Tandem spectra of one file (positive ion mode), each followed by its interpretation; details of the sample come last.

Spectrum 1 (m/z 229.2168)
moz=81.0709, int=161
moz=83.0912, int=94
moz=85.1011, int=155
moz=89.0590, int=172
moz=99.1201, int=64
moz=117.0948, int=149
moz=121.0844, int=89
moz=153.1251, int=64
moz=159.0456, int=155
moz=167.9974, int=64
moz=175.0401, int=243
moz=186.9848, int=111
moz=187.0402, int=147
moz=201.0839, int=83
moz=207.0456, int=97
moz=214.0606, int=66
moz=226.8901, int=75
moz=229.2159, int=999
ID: Ion formula probably C14H29O2+. Retention time: 540 s.

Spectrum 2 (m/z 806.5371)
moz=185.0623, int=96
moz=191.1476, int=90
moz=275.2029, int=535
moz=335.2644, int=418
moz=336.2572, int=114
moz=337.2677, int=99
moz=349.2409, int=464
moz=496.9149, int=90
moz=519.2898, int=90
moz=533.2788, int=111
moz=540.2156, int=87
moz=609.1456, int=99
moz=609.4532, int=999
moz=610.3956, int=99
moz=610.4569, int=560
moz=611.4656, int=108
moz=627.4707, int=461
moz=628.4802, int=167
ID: No annotation. Retention time: 641 s.

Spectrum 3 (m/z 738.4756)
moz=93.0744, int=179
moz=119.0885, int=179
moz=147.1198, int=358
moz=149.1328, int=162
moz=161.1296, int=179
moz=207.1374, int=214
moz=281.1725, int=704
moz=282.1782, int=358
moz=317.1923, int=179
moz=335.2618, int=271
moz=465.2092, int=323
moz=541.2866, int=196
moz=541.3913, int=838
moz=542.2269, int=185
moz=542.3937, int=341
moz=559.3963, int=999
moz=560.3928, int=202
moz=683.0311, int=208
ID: By mass alone: 149.1328 C11H17+. Retention time: 568 s.

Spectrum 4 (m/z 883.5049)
moz=147.1225, int=146
moz=161.1361, int=132
moz=171.1186, int=118, annotation=C13H15+
moz=189.1265, int=190
moz=207.1364, int=92
moz=281.1364, int=136
moz=281.1778, int=419
moz=282.1805, int=99
moz=335.2245, int=101, annotation=C20H31O4+
moz=335.2578, int=263, annotation=C21H35O3+
moz=336.2614, int=132
moz=394.0339, int=89
moz=541.3892, int=999, annotation=C34H53O5+
moz=542.3925, int=275
moz=543.3909, int=99
moz=559.3394, int=82
moz=559.4028, int=477, annotation=C34H55O6+
moz=560.4012, int=303
ID: Ion formula probably C46H75O16+. A better scan would help confirm this. Confidence 0.80. Retention time: 509 s.

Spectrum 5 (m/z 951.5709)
moz=100.9631, int=78
moz=146.8584, int=78
moz=159.1154, int=83
moz=227.1267, int=78
moz=243.0685, int=91
moz=275.2066, int=288
moz=335.2612, int=449, annotation=C21H35O3+
moz=349.2487, int=194
moz=350.2426, int=194
moz=609.4552, int=999, annotation=C39H61O5+
moz=610.4222, int=177, annotation=C38H58O6+•
moz=610.4608, int=474
moz=611.4564, int=131, annotation=C35H63O8+
moz=627.4654, int=608, annotation=C39H63O6+
moz=628.4515, int=106
moz=628.4905, int=116
moz=629.4816, int=151, annotation=C39H65O6+
moz=672.5282, int=88
ID: Ion formula probably C51H83O16+. Confidence 0.58. Retention time: 582 s.
Structure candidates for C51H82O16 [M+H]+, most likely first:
0.14 COC1C=CC(C)C(C(C)C(OC)C(C)CCC(=O)C(C)C(CC(=O)O)OC)OC(=O)C=CC=C(C)CC(OC)C(OC)C2=CC(=O)OC(C2O)C(C)C(OC)CC(OC)C=CC(C)C(O)C1
0.86 not listed

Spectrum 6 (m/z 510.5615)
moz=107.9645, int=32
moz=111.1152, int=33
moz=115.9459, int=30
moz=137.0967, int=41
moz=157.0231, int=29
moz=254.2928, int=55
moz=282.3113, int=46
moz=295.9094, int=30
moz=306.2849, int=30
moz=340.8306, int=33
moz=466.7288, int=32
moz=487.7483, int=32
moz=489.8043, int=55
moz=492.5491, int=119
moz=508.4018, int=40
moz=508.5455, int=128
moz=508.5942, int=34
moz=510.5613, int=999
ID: Ion formula probably C34H72NO+. Retention time: 742 s.

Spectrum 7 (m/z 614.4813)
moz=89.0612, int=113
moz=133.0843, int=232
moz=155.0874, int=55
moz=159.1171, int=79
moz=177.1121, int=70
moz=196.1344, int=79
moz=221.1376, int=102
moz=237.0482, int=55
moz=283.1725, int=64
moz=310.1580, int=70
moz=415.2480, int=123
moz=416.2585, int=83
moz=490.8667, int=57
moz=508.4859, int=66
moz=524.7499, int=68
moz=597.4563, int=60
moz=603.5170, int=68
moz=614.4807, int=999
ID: Precursor loses NH3 to 597.4563. By mass alone: 159.1171 C12H15+. Retention time: 527 s.

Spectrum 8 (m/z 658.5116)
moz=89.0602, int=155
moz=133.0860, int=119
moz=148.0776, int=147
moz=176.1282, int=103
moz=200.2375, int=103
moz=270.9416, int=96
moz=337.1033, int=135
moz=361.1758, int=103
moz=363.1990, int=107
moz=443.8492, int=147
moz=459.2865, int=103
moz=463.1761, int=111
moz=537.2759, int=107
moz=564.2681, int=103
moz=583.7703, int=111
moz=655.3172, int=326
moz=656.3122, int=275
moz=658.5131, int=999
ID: Ion formula probably C33H72NO11+. This spectrum alone may not be enough to confirm it. Retention time: 528 s.

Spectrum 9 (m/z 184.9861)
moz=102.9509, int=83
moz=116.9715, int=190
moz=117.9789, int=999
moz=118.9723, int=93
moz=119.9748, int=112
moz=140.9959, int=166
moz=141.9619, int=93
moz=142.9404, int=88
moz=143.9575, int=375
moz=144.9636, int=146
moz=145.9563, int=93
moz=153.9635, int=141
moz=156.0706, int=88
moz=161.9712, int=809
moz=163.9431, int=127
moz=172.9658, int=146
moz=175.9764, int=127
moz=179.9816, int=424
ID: Likely inorganic or metal-containing ion. Confidence 0.80. Retention time: 611 s.

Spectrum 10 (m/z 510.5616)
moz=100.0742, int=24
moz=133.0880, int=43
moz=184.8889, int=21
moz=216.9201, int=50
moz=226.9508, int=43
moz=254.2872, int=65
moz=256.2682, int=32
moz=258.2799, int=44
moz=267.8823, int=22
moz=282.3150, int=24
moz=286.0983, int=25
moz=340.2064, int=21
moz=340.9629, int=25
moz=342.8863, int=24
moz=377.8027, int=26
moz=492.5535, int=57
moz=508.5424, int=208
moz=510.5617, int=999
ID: Ion formula probably C34H72NO+. Retention time: 842 s.

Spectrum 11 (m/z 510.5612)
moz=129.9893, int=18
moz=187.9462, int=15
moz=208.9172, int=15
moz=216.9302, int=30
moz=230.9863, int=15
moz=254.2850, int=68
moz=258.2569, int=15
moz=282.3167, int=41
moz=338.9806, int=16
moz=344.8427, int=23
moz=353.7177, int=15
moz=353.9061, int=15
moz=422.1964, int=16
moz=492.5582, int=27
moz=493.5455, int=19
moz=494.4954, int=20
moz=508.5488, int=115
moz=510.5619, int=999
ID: Ion formula probably C34H72NO+. Retention time: 775 s.

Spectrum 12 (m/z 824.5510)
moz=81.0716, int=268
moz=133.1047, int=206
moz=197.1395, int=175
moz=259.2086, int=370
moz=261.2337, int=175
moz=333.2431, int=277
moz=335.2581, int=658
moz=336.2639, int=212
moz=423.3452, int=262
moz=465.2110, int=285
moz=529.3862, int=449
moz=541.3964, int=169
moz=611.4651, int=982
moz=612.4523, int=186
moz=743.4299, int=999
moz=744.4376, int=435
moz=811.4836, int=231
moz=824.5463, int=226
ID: Unassigned. Retention time: 630 s.

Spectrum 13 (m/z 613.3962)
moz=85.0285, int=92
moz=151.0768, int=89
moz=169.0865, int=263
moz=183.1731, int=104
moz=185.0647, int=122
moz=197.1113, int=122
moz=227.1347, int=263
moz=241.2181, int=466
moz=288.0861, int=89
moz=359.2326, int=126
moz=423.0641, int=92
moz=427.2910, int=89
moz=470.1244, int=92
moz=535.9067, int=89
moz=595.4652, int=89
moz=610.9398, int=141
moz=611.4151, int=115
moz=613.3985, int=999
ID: By mass alone: 151.0768 C9H11O2+, 85.0285 C4H5O2+. Retention time: 603 s.

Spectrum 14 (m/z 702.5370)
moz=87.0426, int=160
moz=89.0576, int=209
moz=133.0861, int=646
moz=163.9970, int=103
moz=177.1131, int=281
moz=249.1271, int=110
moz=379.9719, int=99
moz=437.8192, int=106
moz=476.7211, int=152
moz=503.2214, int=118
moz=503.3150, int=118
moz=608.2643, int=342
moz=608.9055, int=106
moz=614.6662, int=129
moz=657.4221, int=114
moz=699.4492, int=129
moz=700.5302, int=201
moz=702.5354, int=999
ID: Ion formula probably C35H76NO12+. Retention time: 525 s.

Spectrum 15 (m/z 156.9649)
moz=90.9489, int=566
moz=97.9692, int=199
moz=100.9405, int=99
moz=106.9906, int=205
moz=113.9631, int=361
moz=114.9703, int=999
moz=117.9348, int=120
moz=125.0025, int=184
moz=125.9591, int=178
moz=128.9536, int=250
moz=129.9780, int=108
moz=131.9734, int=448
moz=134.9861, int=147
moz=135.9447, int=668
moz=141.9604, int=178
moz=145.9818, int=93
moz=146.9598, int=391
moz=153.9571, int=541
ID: Likely inorganic or metal-containing ion. A better scan would help confirm this. Confidence 0.78. Retention time: 901 s.

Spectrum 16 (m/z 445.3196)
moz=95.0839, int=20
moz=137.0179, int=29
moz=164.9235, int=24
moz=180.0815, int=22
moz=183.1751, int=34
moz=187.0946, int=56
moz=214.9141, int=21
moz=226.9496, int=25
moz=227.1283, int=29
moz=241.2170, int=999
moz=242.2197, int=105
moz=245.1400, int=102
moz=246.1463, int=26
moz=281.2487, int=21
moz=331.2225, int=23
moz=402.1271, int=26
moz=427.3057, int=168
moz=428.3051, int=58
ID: Tentative formulas, best first: C25H41N4O3+ 0.09. Retention time: 562 s.

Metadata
Source: Citrus sinensis
Mass spectrometer: maXis 4G
Study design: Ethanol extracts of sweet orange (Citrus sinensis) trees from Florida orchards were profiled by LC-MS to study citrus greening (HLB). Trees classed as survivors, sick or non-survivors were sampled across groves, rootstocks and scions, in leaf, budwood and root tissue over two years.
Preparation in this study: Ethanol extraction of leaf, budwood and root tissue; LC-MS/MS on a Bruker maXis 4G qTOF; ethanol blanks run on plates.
Strain: Ruby Red scion
Setting: orchard grove
Extract: ethanol
Material: Leaf
Disease rating: 1
Health: Non-Survivor
Genotype: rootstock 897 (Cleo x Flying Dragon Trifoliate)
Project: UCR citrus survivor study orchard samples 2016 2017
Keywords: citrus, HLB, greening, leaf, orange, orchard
